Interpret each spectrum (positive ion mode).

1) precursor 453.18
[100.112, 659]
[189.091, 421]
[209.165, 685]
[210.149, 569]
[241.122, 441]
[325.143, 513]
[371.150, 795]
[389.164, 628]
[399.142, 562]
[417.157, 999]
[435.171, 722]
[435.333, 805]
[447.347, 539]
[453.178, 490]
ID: Likely metal adduct ion. Estimated probability 0.50. Retention 275 s.

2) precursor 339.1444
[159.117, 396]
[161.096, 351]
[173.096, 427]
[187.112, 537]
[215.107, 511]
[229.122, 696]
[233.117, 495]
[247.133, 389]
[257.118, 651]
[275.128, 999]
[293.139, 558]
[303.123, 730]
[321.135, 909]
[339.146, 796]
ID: Low-mass fragments fit 159.117 C12H15+. Retention 276 s.

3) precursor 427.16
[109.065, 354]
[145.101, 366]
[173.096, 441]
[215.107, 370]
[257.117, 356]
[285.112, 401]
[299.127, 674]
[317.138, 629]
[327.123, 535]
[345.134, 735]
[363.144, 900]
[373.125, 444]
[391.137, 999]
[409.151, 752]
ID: Low-mass fragments fit 109.065 C7H9O+. Retention 276 s.

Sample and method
Source given for the study: environmental samples
Acquired on: Q Exactive
Material: seawater dissolved organic matter
Extract: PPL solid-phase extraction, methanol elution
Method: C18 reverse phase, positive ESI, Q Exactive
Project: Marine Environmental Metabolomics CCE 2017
